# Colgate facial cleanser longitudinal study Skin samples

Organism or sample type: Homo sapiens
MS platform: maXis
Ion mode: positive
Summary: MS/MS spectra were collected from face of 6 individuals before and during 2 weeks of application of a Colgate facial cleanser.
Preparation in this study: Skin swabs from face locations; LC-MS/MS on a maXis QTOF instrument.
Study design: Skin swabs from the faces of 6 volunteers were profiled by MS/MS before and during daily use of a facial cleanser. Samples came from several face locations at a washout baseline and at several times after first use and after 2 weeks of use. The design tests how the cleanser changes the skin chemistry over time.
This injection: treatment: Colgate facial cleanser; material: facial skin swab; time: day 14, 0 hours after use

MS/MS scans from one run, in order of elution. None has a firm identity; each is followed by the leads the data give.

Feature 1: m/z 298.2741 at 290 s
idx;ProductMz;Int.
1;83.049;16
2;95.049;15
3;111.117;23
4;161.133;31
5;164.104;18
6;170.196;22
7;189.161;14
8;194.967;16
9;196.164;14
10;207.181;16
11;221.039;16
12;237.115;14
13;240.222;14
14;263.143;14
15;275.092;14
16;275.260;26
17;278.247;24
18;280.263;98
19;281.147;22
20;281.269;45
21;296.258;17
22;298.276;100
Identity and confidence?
Ion formula C18H36NO2+; adduct and structure open.

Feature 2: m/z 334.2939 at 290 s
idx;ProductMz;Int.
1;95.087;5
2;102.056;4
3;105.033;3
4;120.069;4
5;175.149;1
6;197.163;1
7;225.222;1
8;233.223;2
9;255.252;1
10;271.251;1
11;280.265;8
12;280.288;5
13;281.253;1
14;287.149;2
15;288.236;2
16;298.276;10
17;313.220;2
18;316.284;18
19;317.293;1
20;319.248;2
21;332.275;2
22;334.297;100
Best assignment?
Ion formula probably C18H40NO4+.

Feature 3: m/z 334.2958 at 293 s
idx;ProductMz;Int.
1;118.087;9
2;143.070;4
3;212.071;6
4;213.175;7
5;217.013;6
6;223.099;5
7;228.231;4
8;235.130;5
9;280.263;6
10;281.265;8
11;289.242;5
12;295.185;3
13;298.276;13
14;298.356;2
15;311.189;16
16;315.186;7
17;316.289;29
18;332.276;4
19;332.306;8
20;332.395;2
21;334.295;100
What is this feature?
Ion formula probably C18H40NO4+. This scan alone may not settle the call.

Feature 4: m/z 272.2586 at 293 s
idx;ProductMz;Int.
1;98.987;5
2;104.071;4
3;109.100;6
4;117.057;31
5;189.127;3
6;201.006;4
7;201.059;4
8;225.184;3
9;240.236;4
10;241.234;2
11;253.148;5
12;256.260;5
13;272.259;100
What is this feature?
Ion formula probably C16H34NO2+.

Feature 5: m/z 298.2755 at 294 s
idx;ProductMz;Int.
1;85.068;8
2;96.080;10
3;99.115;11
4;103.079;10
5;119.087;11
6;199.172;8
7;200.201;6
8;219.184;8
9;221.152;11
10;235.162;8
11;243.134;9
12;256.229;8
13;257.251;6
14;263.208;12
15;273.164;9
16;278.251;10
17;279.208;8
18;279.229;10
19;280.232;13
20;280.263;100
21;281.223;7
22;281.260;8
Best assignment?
Neutral losses: H2O to 280.263. Tentative formulas, best first: C18H36NO2+ 0.38. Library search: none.

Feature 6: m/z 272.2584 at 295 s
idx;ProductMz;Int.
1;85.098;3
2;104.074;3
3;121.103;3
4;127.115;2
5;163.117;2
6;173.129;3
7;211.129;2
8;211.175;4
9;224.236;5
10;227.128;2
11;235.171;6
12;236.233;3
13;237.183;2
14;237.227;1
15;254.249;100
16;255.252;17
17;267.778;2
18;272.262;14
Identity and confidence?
Ion C16H34NO2+, likely [M+H]+ of C16H33NO2; structure open. This scan alone may not settle the call. Confidence 0.92.
Peak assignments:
- 224.236: C15H30N+
- 254.249: C16H32NO+

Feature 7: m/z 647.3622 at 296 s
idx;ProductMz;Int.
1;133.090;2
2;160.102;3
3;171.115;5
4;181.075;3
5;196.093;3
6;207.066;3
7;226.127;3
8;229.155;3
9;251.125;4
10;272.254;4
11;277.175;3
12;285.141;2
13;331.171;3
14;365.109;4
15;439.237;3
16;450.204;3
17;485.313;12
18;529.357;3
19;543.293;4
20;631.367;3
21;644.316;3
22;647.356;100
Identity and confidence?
Ion formula probably C30H56NaO13+. Another ion of the same compound would help confirm this. Confidence 0.71.
Peak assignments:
- 207.066: C11H11O4+
- 229.155: C14H22NaO+
- 277.175: C15H26NaO3+
- 365.109: C14H21O11+
- 485.313: C26H45O8+
- 529.357: C25H53O11+
- 647.356: C30H56NaO13+ precursor

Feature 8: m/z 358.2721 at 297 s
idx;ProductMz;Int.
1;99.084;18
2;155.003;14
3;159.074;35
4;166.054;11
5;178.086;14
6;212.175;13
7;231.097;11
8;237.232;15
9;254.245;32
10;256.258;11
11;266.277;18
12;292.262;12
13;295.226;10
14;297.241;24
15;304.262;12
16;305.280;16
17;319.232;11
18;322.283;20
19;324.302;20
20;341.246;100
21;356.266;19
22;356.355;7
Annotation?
Ion formula probably C18H36N3O4+. This scan alone may not settle the call.

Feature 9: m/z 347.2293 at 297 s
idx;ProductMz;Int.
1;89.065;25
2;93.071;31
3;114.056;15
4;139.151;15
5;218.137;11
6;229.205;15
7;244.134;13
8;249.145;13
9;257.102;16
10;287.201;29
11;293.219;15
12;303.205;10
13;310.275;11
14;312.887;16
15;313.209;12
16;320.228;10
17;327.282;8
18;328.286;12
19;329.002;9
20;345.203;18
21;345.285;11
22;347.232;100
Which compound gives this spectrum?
Ion formula probably C20H31N2O3+. This scan alone may not settle the call.

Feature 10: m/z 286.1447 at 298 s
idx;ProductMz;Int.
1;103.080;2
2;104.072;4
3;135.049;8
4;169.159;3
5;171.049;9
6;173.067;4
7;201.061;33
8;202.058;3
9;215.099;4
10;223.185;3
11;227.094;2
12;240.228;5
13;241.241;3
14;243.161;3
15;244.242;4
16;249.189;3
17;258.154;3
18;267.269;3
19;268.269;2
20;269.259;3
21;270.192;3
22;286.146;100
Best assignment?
Ion formula C17H20NO3+; adduct and structure open. This scan alone may not settle the call.

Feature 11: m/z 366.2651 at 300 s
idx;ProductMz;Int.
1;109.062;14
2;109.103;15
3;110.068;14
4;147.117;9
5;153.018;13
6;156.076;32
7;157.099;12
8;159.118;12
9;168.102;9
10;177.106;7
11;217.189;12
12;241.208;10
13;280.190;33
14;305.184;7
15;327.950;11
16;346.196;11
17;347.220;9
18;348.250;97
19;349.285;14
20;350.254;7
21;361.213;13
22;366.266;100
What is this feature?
Ion formula probably C21H36NO4+. This scan alone may not settle the call.

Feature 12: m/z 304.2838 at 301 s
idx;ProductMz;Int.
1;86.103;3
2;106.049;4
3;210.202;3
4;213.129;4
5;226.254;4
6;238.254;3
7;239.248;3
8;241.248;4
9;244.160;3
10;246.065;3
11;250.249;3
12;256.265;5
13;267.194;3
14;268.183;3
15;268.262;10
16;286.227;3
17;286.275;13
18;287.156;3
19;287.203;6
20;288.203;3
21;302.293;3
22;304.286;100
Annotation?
Ion C17H38NO3+, likely [M+H]+ of C17H37NO3; structure open.

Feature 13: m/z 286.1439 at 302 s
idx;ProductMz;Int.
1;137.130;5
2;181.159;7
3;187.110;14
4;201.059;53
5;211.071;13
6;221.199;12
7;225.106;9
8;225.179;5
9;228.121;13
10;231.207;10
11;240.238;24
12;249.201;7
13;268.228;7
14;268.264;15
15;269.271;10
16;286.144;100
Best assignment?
Ion formula probably C17H20NO3+.

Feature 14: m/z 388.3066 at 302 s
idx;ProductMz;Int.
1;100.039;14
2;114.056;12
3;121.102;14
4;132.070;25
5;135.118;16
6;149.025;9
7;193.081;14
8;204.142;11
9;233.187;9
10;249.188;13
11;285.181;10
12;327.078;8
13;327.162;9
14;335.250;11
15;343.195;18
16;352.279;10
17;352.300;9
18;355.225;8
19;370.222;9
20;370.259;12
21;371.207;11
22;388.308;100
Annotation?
Fragments with one fitting formula: 121.102 C9H13+, 114.056 C5H8NO2+, 100.039 C4H6NO2+. No formula scored well. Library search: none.

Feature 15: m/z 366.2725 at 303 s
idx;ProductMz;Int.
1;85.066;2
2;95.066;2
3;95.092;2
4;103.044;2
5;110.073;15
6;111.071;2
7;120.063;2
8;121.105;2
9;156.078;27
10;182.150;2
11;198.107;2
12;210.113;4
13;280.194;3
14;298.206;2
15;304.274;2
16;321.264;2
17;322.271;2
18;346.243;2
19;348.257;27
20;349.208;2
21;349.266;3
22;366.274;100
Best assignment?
Ion formula probably C20H36N3O3+. Confidence 0.60.
Structure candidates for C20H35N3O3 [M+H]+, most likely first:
- C14:0 N-Acyl Histidine, CCCCCCCCCCCCCC(=O)NC(Cc1cnc[nH]1)C(=O)O: 0.15
- something else: 0.85
Peak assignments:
- 210.113: C11H16NO3+
- 304.274: C19H34N3+
- 366.274: C20H36N3O3+ precursor

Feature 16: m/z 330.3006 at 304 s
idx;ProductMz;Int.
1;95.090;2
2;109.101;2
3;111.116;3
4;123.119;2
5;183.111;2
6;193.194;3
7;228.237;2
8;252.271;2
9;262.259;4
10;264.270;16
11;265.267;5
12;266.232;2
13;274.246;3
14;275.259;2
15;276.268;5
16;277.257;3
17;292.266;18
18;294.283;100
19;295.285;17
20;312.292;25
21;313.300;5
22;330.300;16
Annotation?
Ion formula C19H40NO3+; adduct and structure open. This scan alone may not settle the call.

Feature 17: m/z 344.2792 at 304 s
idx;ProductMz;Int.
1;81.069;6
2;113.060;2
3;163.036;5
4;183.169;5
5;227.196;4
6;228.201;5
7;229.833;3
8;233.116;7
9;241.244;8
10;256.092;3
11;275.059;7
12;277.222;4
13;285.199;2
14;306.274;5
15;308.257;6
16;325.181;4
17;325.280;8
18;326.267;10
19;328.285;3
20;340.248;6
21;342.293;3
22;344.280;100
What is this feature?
Ion formula probably C19H38NO4+.

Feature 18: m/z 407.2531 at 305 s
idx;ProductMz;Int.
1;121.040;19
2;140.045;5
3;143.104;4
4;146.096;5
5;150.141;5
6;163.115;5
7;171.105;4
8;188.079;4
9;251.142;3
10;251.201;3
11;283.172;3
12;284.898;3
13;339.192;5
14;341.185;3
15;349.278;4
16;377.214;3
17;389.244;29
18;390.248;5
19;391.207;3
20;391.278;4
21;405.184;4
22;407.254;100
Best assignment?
Neutral losses: H2O to 389.244, C5H8 to 339.192. Tentative formulas, best first: C22H35N2O5+ 0.66. If right, neutral C22H34N2O5, [M+H]+. Assuming C22H35N2O5+: fragments: 389.244 C22H33N2O4+, 341.185 C20H25N2O3+, 251.201 C16H27O2+, 146.096 C10H12N+, 121.040 C6H5N2O+. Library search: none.

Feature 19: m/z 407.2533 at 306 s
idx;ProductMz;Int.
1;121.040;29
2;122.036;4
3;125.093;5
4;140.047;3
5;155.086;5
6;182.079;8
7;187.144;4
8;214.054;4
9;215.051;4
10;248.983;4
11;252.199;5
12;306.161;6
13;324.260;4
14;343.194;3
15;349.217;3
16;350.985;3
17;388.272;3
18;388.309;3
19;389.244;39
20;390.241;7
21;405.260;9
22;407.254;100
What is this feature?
Neutral losses: H2O to 389.244. Fragments with one fitting formula: 155.086 C12H11+. No formula scored well. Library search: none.

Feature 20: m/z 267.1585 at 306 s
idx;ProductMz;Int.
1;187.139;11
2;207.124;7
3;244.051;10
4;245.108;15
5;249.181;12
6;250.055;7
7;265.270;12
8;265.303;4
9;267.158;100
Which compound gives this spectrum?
Ion formula probably C15H23O4+. This scan alone may not settle the call.

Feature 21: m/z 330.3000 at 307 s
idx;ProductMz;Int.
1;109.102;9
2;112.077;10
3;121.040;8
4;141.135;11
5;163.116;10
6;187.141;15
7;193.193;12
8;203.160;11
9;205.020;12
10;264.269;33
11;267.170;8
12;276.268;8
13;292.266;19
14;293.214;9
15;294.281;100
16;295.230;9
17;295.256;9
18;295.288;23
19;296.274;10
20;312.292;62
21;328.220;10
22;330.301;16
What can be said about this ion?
Ion C19H40NO3+, likely [M+H]+ of C19H39NO3; structure open. Confidence 0.75.
Peak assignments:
- 109.102: C8H13+
- 112.077: C6H10NO+
- 264.269: C18H34N+
- 276.268: C19H34N+
- 294.281: C19H36NO+
- 312.292: C19H38NO2+
- 330.301: C19H40NO3+ precursor

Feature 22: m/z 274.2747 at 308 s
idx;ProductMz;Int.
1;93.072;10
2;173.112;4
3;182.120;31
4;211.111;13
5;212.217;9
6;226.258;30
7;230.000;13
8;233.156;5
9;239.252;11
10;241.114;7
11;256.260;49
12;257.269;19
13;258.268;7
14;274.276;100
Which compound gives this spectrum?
Ion formula C16H36NO2+; adduct and structure open. This scan alone may not settle the call. Some main peaks are unassigned, so the spectrum may be mixed.
